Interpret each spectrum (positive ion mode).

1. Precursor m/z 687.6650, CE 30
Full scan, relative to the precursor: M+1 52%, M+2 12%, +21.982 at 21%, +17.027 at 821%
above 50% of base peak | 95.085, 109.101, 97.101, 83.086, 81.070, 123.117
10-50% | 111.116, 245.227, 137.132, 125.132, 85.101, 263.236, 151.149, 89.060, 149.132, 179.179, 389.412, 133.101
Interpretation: Main product ions: 109.101 C8H13+, 95.085 C7H11+. Likely formula C46H86O3 ([M+H]+, ion C46H87O3+). Eluted at 20.2 min.

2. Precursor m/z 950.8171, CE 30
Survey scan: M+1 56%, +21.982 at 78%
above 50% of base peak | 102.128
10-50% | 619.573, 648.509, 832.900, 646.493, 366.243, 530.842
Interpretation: Tentative composition C61H108NO6+. Eluted at 20.3 min.

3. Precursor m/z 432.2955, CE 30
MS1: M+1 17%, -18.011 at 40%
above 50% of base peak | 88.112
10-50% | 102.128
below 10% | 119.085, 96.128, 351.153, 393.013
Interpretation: Fragment formulas: 119.085 C9H11+, 102.128 C6H16N+, 88.112 C5H14N+. Tentative composition C22H42NO7+. Eluted at 20.2 min.
Candidates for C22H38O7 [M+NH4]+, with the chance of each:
  14% Ascorbyl palmitate, CCCCCCCCCCCCCCCC(=O)OCC(O)C1OC(=O)C(O)=C1O
  86% other

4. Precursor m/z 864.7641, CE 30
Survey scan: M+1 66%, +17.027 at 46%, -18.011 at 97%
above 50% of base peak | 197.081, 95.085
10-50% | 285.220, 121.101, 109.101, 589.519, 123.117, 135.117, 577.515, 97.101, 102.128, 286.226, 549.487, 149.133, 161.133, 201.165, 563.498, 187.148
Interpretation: Tentative composition C53H102NO7+. A better scan would help confirm this. Eluted at 20.2 min.

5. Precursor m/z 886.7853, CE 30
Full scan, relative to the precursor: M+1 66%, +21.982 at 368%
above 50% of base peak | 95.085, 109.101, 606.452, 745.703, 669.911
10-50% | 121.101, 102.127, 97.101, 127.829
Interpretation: Fragments: 121.101 C9H13+, 109.101 C8H13+, 97.101 C7H13+, 95.085 C7H11+. Tentative composition C56H104NO6+. Eluted at 20.2 min.

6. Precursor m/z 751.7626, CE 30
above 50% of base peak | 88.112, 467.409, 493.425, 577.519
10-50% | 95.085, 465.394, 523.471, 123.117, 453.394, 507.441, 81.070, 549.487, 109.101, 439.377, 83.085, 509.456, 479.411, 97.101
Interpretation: Fragments with one fitting formula: 123.117 C9H15+, 109.101 C8H13+, 95.085 C7H11+, 88.112 C5H14N+, 81.070 C6H9+. No confident formula. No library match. The spectrum may be mixed. Eluted at 20.2 min.

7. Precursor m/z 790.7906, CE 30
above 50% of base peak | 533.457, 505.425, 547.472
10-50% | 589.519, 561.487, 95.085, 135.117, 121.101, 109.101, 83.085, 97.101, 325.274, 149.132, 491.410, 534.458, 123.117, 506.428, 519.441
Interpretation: Fragments with one fitting formula: 135.117 C10H15+, 121.101 C9H13+, 109.101 C8H13+, 95.085 C7H11+, 83.085 C6H11+. No confident formula. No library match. The spectrum may be mixed. Eluted at 20.2 min.

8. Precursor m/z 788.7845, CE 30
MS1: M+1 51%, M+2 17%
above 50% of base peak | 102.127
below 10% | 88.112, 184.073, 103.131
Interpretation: Fragments with one fitting formula: 102.127 C6H16N+, 88.112 C5H14N+. No confident formula. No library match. Eluted at 20.2 min.

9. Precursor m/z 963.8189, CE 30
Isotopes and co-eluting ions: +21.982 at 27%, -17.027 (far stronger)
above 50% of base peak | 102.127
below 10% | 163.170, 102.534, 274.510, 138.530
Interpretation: Tentative composition C62H108NO6+. What was isolated is the M+1 isotope of that ion. Eluted at 20.2 min.

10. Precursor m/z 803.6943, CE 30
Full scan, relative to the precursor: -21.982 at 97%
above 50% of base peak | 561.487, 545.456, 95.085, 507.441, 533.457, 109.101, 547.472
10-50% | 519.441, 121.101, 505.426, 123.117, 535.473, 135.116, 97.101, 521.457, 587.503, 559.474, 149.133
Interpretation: Tentative composition C50H92NO6+. Eluted at 20.2 min.

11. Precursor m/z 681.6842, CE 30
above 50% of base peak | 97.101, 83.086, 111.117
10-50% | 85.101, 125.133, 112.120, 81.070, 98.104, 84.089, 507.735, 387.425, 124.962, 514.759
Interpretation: Fragments with one fitting formula: 111.117 C8H15+, 97.101 C7H13+, 85.101 C6H13+, 83.086 C6H11+, 81.070 C6H9+. No confident formula. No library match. The spectrum may be mixed. Eluted at 20.2 min.

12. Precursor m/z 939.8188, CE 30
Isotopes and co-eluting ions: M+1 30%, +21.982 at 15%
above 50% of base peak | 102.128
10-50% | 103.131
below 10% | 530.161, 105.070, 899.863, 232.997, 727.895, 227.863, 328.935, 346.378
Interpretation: Tentative composition C60H108NO6+. What was isolated is the M+1 isotope of that ion. Eluted at 20.2 min.

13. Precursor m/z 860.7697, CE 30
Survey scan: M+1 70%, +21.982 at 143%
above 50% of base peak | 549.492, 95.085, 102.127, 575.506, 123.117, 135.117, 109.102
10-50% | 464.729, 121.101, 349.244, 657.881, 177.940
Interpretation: Main product ions: 135.117 C10H15+, 123.117 C9H15+, 95.085 C7H11+. Composition C54H102NO6+; not identified further. Class: Glycerolipids. Eluted at 20.2 min.

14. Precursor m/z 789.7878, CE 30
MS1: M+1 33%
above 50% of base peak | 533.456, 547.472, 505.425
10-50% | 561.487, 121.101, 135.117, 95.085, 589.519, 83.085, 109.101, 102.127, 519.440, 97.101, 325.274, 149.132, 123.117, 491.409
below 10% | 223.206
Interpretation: Fragments with one fitting formula: 135.117 C10H15+, 121.101 C9H13+, 109.101 C8H13+, 95.085 C7H11+, 83.085 C6H11+. No confident formula. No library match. Eluted at 20.2 min.

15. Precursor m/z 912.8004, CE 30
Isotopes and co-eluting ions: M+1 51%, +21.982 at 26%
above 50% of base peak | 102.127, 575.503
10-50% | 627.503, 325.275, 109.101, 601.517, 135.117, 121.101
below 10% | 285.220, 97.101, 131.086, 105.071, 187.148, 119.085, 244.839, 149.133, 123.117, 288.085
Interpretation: Fragment formulas: 575.503 C37H67O4+, 109.101 C8H13+. Tentative composition C58H106NO6+. Eluted at 20.2 min.

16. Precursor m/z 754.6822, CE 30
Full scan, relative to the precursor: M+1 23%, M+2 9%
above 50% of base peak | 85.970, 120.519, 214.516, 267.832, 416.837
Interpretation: Tentative composition C46H90NO6+. What was isolated is the M+2 isotope of that ion. Eluted at 20.2 min.

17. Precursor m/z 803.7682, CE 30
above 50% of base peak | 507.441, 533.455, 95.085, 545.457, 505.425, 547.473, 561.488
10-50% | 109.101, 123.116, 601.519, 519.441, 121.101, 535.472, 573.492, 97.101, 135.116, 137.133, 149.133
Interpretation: Fragments with one fitting formula: 123.116 C9H15+, 121.101 C9H13+, 109.101 C8H13+, 97.101 C7H13+, 95.085 C7H11+. No confident formula. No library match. The spectrum may be mixed. Eluted at 20.2 min.

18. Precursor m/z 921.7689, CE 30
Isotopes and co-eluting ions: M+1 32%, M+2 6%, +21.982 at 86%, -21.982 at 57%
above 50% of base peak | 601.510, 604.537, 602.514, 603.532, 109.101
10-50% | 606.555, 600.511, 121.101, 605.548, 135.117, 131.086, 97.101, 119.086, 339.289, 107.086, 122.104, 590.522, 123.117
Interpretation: Fragments with one fitting formula: 123.117 C9H15+, 121.101 C9H13+, 109.101 C8H13+, 107.086 C8H11+, 97.101 C7H13+. No confident formula. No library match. Eluted at 20.2 min.

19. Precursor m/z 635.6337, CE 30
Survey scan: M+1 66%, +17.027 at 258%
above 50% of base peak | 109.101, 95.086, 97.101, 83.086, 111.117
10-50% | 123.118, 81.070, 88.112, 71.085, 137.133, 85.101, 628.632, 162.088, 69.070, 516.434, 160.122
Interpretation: Tentative composition C42H83O3+. This ion alone may not settle the call. Eluted at 20.2 min.

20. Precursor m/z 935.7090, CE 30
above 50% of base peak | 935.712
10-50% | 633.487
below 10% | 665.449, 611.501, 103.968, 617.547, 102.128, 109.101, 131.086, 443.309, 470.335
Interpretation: Assigned ions: 633.487 C42H65O4+, 617.547 C38H74NaO4+. Tentative composition C60H96NaO6+. The spectrum may be mixed. Eluted at 20.2 min.

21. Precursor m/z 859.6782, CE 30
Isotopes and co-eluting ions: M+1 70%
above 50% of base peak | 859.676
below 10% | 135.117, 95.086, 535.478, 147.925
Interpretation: Tentative composition C54H92NaO6+. Eluted at 20.2 min.

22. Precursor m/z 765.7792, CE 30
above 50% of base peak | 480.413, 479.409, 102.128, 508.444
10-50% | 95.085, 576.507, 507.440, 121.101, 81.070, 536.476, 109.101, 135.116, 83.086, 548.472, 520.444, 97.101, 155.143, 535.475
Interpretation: Tentative composition C49H101N2O3+. This ion alone may not settle the call. Much of the strong signal is not assigned to this ion. The spectrum may be mixed. Eluted at 20.2 min.

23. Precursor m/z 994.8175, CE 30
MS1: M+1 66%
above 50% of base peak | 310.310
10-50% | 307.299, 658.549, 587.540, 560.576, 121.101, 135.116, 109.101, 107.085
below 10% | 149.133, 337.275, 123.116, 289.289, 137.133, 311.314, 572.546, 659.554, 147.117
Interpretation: Fragments: 587.540 C39H71O3+, 560.576 C38H74NO+, 310.310 C20H40NO+, 307.299 C21H39O+. Likely formula C59H112NO8P ([M+H]+, ion C59H113NO8P+). Eluted at 20.2 min.
Candidates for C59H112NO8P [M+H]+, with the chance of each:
  30% CCCCCC=CCC=CCCCCCCCC(=O)OC(COCCCCCCCCCCC=CCCCCCC)COP(=O)(O)OCCNC(=O)CCCCCCCCCCCCCCCCC
  70% other

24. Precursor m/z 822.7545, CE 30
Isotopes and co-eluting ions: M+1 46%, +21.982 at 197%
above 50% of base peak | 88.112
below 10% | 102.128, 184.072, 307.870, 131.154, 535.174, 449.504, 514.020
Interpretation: Tentative composition C51H100NO6+. Eluted at 20.2 min.

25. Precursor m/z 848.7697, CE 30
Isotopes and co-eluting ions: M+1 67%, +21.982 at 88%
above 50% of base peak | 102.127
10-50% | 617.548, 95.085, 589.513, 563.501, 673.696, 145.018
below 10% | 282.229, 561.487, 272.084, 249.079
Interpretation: Peaks explained: 617.548 C40H73O4+, 563.501 C36H67O4+, 95.085 C7H11+. Tentative composition C53H102NO6+. Class: Glycerolipids. Eluted at 20.2 min.

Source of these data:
Sample origin: Caenorhabditis elegans
Instrument: Thermo Orbitrap ID-X Tribrid
Run details: material: whole worms (day 1 adults); method: positive mode lipidomics, C18; time: day 1 adult; medium: NGM plates with OP50, 51 mM NaCl; genotype: wild type; sample source: C.Elegans tissue
Project: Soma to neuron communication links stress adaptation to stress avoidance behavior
